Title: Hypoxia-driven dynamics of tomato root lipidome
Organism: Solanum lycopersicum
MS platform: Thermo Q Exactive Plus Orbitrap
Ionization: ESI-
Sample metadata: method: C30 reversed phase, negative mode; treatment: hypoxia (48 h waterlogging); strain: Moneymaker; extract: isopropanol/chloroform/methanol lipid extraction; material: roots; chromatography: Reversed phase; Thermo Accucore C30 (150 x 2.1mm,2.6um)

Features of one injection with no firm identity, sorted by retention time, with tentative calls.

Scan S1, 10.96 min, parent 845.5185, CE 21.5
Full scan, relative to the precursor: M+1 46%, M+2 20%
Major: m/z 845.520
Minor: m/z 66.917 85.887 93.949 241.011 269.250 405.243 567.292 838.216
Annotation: Best ion formula, uncertain: C44H78O13P-. A better scan would help confirm this.

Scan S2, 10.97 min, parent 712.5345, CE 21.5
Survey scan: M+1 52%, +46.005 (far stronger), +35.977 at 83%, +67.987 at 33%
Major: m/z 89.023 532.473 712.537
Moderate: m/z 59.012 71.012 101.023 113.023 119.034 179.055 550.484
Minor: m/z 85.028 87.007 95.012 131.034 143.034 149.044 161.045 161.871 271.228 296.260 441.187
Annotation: Composition C40H74NO9-; not identified further.

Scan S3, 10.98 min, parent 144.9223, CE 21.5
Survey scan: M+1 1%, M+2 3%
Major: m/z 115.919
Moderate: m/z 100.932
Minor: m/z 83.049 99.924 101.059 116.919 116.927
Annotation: Likely inorganic or metal-containing ion.

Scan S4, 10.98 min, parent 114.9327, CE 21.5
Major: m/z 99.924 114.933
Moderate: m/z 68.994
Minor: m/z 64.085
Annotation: Likely inorganic or metal-containing ion. A better scan would help confirm this. The spectrum may be mixed.

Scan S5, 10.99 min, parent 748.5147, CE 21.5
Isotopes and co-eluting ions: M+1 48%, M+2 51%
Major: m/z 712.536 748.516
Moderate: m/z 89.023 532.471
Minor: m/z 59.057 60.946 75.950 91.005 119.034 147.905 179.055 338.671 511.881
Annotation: Likely the lipid HexCer 34:2;O3 (C40H75NO9, [M+Cl]-). A better scan would help confirm this.
Peak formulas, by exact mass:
  748.516 precursor
  712.536 C40H74NO9- loss of HCl

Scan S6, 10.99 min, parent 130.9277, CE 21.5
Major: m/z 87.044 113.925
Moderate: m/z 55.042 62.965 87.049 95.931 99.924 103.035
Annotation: Likely inorganic or metal-containing ion. A better scan would help confirm this. The spectrum may be mixed.

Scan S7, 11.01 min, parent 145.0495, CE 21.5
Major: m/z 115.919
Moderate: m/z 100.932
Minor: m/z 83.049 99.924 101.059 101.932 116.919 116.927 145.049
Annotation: Likely inorganic or metal-containing ion. The spectrum may be mixed.

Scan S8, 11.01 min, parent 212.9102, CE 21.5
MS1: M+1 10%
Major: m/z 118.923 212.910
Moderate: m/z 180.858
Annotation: Likely inorganic or metal-containing ion. A better scan would help confirm this.

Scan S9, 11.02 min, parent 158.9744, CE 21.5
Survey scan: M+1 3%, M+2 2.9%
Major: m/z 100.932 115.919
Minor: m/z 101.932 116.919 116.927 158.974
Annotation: Likely inorganic or metal-containing ion.

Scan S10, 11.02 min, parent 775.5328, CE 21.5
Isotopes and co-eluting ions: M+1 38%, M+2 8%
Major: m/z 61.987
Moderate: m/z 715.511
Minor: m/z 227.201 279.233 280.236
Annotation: Composition C41H77NO10P-; not identified further. What was isolated is the M+1 isotope of that ion.

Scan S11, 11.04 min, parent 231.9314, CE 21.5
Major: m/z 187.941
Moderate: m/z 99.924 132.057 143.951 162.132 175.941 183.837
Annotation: Likely inorganic or metal-containing ion.

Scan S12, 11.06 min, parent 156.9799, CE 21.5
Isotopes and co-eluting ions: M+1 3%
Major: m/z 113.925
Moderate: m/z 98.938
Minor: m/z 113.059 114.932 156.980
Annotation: Likely inorganic or metal-containing ion.

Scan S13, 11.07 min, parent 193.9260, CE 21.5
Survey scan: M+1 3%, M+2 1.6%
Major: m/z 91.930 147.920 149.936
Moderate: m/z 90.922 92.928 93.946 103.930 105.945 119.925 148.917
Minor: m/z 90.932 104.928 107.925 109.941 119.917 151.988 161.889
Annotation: Likely inorganic or metal-containing ion.

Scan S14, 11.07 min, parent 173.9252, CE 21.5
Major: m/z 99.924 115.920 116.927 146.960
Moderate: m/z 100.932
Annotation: Likely inorganic or metal-containing ion.

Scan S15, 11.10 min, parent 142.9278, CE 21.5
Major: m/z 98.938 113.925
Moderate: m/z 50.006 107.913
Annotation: Likely inorganic or metal-containing ion. A better scan would help confirm this.
